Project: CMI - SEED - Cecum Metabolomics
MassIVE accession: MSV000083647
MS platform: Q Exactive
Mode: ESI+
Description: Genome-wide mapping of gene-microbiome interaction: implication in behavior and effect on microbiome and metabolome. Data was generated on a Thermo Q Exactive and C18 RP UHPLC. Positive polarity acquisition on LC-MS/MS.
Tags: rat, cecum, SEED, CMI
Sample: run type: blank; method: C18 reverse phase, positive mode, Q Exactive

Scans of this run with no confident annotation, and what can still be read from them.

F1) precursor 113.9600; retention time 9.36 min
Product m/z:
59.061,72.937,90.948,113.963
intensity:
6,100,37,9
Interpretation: Likely inorganic or metal-containing ion. (p = 0.80)

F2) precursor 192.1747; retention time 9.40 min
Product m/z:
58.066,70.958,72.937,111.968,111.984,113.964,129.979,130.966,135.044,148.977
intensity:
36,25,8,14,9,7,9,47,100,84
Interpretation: Ion formula C13H22N+; adduct and structure open. A better scan would help confirm this. Much of the strong signal is not assigned to this ion.

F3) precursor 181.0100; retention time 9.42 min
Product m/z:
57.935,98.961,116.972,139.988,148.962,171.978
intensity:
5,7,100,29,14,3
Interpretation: Likely inorganic or metal-containing ion. (p = 0.80)

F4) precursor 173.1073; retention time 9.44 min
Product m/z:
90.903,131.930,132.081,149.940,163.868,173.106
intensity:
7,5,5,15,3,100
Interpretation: Likely inorganic or metal-containing ion. (p = 0.80)

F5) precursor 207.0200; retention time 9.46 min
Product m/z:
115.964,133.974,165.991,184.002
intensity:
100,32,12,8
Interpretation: Likely inorganic or metal-containing ion. A better scan would help confirm this. (p = 0.78)

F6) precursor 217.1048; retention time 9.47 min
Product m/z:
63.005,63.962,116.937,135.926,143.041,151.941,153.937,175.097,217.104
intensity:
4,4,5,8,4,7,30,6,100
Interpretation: Likely inorganic or metal-containing ion. (p = 0.80)

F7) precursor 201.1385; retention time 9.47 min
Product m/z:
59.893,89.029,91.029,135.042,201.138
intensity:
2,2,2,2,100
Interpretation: Ion formula probably C13H17N2+. A better scan would help confirm this.

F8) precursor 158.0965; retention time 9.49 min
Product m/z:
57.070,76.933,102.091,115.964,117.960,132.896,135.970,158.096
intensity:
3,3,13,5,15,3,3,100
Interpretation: Likely inorganic or metal-containing ion. A better scan would help confirm this. (p = 0.78)

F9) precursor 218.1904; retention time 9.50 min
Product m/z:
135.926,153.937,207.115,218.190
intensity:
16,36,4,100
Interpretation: Ion formula probably C15H24N+. A better scan would help confirm this.

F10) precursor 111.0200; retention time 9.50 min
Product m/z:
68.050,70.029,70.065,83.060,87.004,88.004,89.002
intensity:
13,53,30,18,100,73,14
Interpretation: Not annotated.

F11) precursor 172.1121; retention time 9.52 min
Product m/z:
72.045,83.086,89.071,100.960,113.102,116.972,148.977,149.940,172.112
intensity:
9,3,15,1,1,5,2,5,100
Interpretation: Ion formula probably C12H14N+. May be an in-source fragment.

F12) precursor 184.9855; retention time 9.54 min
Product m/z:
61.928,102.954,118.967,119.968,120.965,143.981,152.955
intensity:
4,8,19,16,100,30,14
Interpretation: Likely inorganic or metal-containing ion. (p = 0.80)

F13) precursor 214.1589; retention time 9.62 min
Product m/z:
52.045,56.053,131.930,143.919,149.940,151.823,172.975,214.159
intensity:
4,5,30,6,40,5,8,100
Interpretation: Likely inorganic or metal-containing ion. A better scan would help confirm this. (p = 0.78)

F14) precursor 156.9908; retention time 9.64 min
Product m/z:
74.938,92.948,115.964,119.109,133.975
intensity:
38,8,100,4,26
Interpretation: Likely inorganic or metal-containing ion. (p = 0.80)

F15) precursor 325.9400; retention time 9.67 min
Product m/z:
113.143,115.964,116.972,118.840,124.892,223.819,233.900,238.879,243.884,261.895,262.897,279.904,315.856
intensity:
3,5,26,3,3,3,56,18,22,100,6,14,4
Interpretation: Likely inorganic or metal-containing ion. (p = 0.80)

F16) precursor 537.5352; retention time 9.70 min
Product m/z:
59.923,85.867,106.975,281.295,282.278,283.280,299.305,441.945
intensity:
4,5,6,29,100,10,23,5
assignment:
-,-,-,C18H37N2+,C18H36NO+,-,C18H39N2O+,-
Interpretation: [M+H]+ of C34H68N2O2; a weak lead is N-[2-(hexadecanoylamino)ethyl]hexadecanamide, CCCCCCCCCCCCCCCC(=O)NCCNC(=O)CCCCCCCCCCCCCCC or something close to it. (p = 0.67).
Possible structures for C34H68N2O2 [M+H]+ (probability): 0.67 N-[2-(hexadecanoylamino)ethyl]hexadecanamide, CCCCCCCCCCCCCCCC(=O)NCCNC(=O)CCCCCCCCCCCCCCC; 0.33 none of these
